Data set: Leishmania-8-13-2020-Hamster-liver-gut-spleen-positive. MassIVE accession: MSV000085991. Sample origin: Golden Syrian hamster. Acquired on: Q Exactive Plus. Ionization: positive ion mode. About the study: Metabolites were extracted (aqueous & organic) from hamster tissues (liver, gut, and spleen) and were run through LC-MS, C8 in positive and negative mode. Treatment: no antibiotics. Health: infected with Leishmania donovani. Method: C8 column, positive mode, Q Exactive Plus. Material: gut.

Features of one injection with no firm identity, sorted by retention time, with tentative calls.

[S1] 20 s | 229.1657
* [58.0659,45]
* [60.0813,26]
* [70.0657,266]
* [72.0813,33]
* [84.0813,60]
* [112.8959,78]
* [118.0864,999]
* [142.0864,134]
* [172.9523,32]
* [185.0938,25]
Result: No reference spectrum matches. Formula candidates: C10H21N4O2+ (score 0.24, explains 72%). Fragments with one fitting formula: 118.0864 C5H12NO2+, 84.0813 C5H10N+, 70.0657 C4H8N+.

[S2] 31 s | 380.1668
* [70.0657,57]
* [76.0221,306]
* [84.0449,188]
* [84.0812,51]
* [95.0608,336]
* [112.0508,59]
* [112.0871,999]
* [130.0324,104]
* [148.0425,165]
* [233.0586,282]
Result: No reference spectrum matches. No formula scored well. Fragments with one fitting formula: 95.0608 C5H7N2+, 84.0812 C5H10N+, 84.0449 C4H6NO+, 70.0657 C4H8N+.

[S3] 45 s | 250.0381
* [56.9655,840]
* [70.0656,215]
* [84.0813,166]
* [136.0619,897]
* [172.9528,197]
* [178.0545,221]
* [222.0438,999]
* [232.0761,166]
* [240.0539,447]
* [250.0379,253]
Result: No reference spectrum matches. No formula scored well. Mass differences fit CO to 222.0438. Fragments with one fitting formula: 84.0813 C5H10N+, 70.0656 C4H8N+.

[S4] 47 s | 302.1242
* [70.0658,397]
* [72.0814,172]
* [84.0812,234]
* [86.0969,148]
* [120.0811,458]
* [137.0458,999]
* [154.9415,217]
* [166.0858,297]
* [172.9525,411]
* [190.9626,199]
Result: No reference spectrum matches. No formula scored well. Fragments with one fitting formula: 120.0811 C8H10N+, 86.0969 C5H12N+, 84.0812 C5H10N+, 72.0814 C4H10N+, 70.0658 C4H8N+.

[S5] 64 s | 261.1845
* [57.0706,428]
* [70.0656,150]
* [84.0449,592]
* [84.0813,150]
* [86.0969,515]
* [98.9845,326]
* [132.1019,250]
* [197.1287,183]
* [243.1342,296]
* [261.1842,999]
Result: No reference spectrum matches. No formula scored well. Fragments with one fitting formula: 86.0969 C5H12N+, 84.0813 C5H10N+, 70.0656 C4H8N+, 57.0706 C4H9+.

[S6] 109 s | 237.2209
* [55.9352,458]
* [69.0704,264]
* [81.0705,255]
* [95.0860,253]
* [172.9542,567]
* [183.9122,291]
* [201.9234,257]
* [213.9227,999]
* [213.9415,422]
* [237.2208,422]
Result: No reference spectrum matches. No formula scored well. Fragments with one fitting formula: 95.0860 C7H11+, 81.0705 C6H9+, 69.0704 C5H9+.

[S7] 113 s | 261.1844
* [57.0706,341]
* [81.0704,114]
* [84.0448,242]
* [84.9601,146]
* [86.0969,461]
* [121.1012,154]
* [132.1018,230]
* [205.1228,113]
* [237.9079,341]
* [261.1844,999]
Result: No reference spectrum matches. No formula scored well. Mass differences fit C4H8 to 205.1228. Fragments with one fitting formula: 121.1012 C9H13+, 86.0969 C5H12N+, 81.0704 C6H9+, 57.0706 C4H9+.

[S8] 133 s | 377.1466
* [69.0341,106] C4H5O+
* [70.0658,323] C4H8N+
* [72.0814,117] C4H10N+
* [84.0813,157] C5H10N+
* [86.0969,185] C5H12N+
* [129.1024,100] C6H13N2O+
* [172.0869,228] C10H10N3+
* [216.0765,132] C11H10N3O2+ (C6H11NO4 lost)
* [243.0874,603]
* [377.1449,999] C17H21N4O6+ precursor
Result: Likely Riboflavin, Cc1cc2nc3c(=O)[nH]c(=O)nc-3n(CC(O)C(O)C(O)CO)c2cc1C (C17H20N4O6, [M+H]+). Likely class: Pteridines and derivatives.
Structure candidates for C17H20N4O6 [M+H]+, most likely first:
- Riboflavin, Cc1cc2nc3c(=O)[nH]c(=O)nc-3n(CC(O)C(O)C(O)CO)c2cc1C 0.89
- something else 0.11

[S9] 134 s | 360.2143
* [70.0658,411] C4H8N+
* [72.0814,999] C4H10N+
* [84.0449,225] C4H6NO+
* [84.0813,195] C5H10N+
* [86.0969,567] C5H12N+
* [102.0553,214] C4H8NO2+
* [132.1019,118] C6H14NO2+
* [201.1234,332] C9H17N2O3+ (C7H13NO3 lost)
* [229.1181,552] C10H17N2O4+ (C6H13NO2 lost)
* [243.1337,221] C11H19N2O4+ (C5H11NO2 lost)
Result: Ion formula probably C16H30N3O6+. A better scan would help confirm this.
Structure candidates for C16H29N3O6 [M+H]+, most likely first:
- Ile-Asp-Ile, CCC(C)C(N)C(=O)NC(CC(=O)O)C(=O)NC(C(=O)O)C(C)CC 0.06
- Leu-Asp-Ile, CCC(C)C(NC(=O)C(CC(=O)O)NC(=O)C(N)CC(C)C)C(=O)O 0.04
- Ile-Asp-Leu, CCC(C)C(N)C(=O)NC(CC(=O)O)C(=O)NC(CC(C)C)C(=O)O 0.03
- something else 0.87

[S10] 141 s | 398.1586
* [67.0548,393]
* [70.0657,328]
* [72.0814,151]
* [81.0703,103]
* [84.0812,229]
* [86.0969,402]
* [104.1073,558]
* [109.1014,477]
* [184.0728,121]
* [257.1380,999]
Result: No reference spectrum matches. No formula scored well. Fragments with one fitting formula: 109.1014 C8H13+, 104.1073 C5H14NO+, 86.0969 C5H12N+, 84.0812 C5H10N+, 81.0703 C6H9+, 72.0814 C4H10N+, 70.0657 C4H8N+, 67.0548 C5H7+.

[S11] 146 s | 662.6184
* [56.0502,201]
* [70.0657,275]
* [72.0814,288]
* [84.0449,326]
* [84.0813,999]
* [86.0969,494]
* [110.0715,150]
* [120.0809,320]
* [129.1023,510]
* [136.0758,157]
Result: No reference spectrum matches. Formula candidates: C41H80N3O3+ (score 0.08, explains 91%). Fragments with one fitting formula: 120.0809 C8H10N+, 86.0969 C5H12N+, 84.0813 C5H10N+, 84.0449 C4H6NO+, 72.0814 C4H10N+, 70.0657 C4H8N+, 56.0502 C3H6N+.

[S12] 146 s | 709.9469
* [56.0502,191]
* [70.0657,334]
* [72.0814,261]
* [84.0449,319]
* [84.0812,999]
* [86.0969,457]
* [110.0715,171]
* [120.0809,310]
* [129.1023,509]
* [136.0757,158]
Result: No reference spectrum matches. No formula scored well. Fragments with one fitting formula: 120.0809 C8H10N+, 86.0969 C5H12N+, 84.0812 C5H10N+, 84.0449 C4H6NO+, 72.0814 C4H10N+, 70.0657 C4H8N+, 56.0502 C3H6N+.

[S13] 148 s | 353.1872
* [67.0549,78] C5H7+
* [70.0657,114] C4H8N+
* [81.0704,79] C6H9+
* [84.0812,103] C5H10N+
* [91.0547,93] C7H7+
* [105.0702,79] C8H9+
* [275.2093,999] C15H28N2NaO+ (CH2O2S lost)
* [299.2013,87]
* [317.2118,103]
* [353.1898,778] C16H30N2NaO3S+ precursor
Result: Ion formula probably C16H30N2NaO3S+. Another ion of the same compound would help confirm this.

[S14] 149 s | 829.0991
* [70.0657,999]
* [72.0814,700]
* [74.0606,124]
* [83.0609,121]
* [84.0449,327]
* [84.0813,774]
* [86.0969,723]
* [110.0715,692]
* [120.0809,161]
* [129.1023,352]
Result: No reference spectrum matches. No formula scored well. Fragments with one fitting formula: 120.0809 C8H10N+, 86.0969 C5H12N+, 84.0813 C5H10N+, 84.0449 C4H6NO+, 83.0609 C4H7N2+, 74.0606 C3H8NO+, 72.0814 C4H10N+, 70.0657 C4H8N+.

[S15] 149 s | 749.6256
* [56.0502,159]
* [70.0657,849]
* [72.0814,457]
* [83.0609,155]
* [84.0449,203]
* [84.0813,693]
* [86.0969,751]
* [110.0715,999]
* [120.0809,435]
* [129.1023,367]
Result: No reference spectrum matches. No formula scored well. Fragments with one fitting formula: 120.0809 C8H10N+, 86.0969 C5H12N+, 84.0813 C5H10N+, 84.0449 C4H6NO+, 83.0609 C4H7N2+, 72.0814 C4H10N+, 70.0657 C4H8N+, 56.0502 C3H6N+.

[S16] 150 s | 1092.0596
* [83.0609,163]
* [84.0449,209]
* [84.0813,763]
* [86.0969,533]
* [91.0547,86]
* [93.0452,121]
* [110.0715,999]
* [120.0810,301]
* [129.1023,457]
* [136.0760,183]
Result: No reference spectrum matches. No formula scored well. Fragments with one fitting formula: 120.0810 C8H10N+, 93.0452 C5H5N2+, 91.0547 C7H7+, 86.0969 C5H12N+, 84.0813 C5H10N+, 84.0449 C4H6NO+, 83.0609 C4H7N2+.

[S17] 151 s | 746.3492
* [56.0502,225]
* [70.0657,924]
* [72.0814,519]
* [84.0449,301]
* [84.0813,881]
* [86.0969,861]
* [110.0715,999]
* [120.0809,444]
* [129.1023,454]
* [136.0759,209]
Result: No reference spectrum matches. No formula scored well. Fragments with one fitting formula: 120.0809 C8H10N+, 86.0969 C5H12N+, 84.0813 C5H10N+, 84.0449 C4H6NO+, 72.0814 C4H10N+, 70.0657 C4H8N+, 56.0502 C3H6N+.

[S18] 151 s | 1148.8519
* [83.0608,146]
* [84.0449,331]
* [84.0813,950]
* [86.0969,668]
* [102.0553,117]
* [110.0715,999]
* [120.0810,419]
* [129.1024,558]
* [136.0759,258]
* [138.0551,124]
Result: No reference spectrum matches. No formula scored well. Fragments with one fitting formula: 120.0810 C8H10N+, 102.0553 C4H8NO2+, 86.0969 C5H12N+, 84.0813 C5H10N+, 84.0449 C4H6NO+, 83.0608 C4H7N2+.

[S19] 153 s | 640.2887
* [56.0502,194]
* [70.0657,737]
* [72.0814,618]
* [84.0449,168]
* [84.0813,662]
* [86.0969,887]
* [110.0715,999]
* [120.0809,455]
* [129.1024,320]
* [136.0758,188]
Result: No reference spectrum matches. No formula scored well. Fragments with one fitting formula: 120.0809 C8H10N+, 86.0969 C5H12N+, 84.0813 C5H10N+, 84.0449 C4H6NO+, 72.0814 C4H10N+, 70.0657 C4H8N+, 56.0502 C3H6N+.

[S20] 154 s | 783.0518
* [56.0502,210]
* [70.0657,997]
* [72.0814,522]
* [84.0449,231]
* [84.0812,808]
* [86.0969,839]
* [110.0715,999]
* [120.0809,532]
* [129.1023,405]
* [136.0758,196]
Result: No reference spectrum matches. No formula scored well. Fragments with one fitting formula: 120.0809 C8H10N+, 86.0969 C5H12N+, 84.0812 C5H10N+, 84.0449 C4H6NO+, 72.0814 C4H10N+, 70.0657 C4H8N+, 56.0502 C3H6N+.

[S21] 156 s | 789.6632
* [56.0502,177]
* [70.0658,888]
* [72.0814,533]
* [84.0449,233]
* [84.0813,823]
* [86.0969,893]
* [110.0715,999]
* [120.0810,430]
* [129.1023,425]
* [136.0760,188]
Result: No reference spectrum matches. No formula scored well. Fragments with one fitting formula: 120.0810 C8H10N+, 86.0969 C5H12N+, 84.0813 C5H10N+, 84.0449 C4H6NO+, 72.0814 C4H10N+, 70.0658 C4H8N+, 56.0502 C3H6N+.

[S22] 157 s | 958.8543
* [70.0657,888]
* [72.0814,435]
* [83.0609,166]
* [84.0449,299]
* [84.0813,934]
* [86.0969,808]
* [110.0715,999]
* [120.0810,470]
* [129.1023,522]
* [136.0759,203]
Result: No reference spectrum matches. No formula scored well. Fragments with one fitting formula: 120.0810 C8H10N+, 86.0969 C5H12N+, 84.0813 C5H10N+, 84.0449 C4H6NO+, 83.0609 C4H7N2+, 72.0814 C4H10N+, 70.0657 C4H8N+.

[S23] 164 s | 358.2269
* [81.0705,77] C6H9+
* [86.0970,45] C5H12N+
* [93.0703,55] C7H9+
* [95.0859,55] C7H11+
* [137.0454,91]
* [340.1949,58] C24H24N2+•
* [340.2457,110]
* [342.1960,315] C23H24N3+ (CH4 lost)
* [343.2040,56] C23H25N3+•
* [358.2263,999] C24H28N3+ precursor
Result: Ion formula probably C24H28N3+.
Structure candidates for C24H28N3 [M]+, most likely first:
- CNc1ccc(C(=C2C=CC(=[N+](C)C)C=C2)c2ccc(N(C)C)cc2)cc1 0.30
- something else 0.70

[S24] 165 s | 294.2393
* [55.0549,27] C4H7+
* [57.0704,40] C4H9+
* [70.0656,21] C4H8N+
* [72.0814,19] C4H10N+
* [79.0545,19] C6H7+
* [81.0701,43] C6H9+
* [91.0544,28] C7H7+
* [171.1380,114] C10H19O2+ (C6H14NNa lost)
* [198.0841,29]
* [294.2395,999] C16H33NNaO2+ precursor
Result: [M+Na]+ of C16H33NO2; probably 2-(Dodecyldimethylammonio)acetate, CCCCCCCCCCCC[N+](C)(C)CC(=O)[O-] or a near isomer. Likely class: Carboxylic acids and derivatives. Another ion of the same compound would help confirm this.

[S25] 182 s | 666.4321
* [60.0815,63] C3H10N+
* [71.0736,26]
* [86.0969,294] C5H12N+
* [98.9845,27]
* [104.1074,24]
* [124.9999,177] C2H6O4P+
* [184.0733,999] C5H15NO4P+
* [666.4335,74] C33H65NO10P+ precursor
Result: A weak lead: PC 25:1;O2, C33H64NO10P, [M+H]+.

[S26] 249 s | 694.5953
* [57.0706,68] C4H9+
* [67.0548,121] C5H7+
* [69.0705,82] C5H9+
* [82.0656,249]
* [86.0970,80]
* [184.0734,135] C9H12O4+•
* [222.1851,82] C14H24NO+
* [252.2684,162] C17H34N+
* [264.2683,999] C18H34N+
* [553.0146,79]
Result: Ion formula probably C42H80NO6+.

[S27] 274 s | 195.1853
* [70.0657,168] C4H8N+ (C8H15N lost)
* [81.0704,144] C6H9+ (C6H14N2 lost)
* [89.0601,187]
* [98.0968,582] C6H12N+ (C6H11N lost)
* [110.0716,167]
* [124.1122,900] C8H14N+ (C4H9N lost)
* [138.0663,999]
* [150.1278,364] C10H16N+ (C2H7N lost)
* [153.1386,206] C9H17N2+ (C3H6 lost)
* [195.1862,665] C12H23N2+ precursor
Result: Composition C12H23N2+; not identified further.

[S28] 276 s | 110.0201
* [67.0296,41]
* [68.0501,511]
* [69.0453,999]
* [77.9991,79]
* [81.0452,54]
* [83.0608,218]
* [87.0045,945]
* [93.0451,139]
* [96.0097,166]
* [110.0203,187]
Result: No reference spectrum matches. No formula scored well.

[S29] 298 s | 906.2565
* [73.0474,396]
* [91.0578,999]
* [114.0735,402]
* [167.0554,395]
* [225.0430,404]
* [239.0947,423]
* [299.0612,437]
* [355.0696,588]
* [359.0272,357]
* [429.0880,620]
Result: Reads as siloxane background ion.

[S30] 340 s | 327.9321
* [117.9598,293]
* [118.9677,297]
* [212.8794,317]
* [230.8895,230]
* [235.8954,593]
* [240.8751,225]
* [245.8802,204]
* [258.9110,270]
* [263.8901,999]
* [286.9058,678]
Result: Reads as inorganic or metal-containing ion.

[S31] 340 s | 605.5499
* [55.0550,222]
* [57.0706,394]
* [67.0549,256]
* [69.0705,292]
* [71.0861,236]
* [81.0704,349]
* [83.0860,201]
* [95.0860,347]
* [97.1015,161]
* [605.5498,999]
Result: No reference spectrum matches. No formula scored well. Fragments with one fitting formula: 97.1015 C7H13+, 95.0860 C7H11+, 83.0860 C6H11+, 81.0704 C6H9+, 71.0861 C5H11+, 69.0705 C5H9+, 67.0549 C5H7+, 57.0706 C4H9+, 55.0550 C4H7+.

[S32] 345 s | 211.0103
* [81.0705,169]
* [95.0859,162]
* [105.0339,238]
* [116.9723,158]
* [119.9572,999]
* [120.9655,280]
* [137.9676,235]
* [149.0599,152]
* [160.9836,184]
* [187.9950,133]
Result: Reads as inorganic or metal-containing ion.

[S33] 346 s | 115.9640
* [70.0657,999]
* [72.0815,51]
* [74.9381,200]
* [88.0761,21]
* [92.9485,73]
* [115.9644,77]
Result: Reads as nickel adduct ion (NiC2H4NO+). A better scan would help confirm this.

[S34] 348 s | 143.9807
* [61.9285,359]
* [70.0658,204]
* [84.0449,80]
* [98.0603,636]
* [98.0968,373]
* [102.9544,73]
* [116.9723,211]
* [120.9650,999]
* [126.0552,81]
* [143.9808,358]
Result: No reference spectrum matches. No formula scored well.
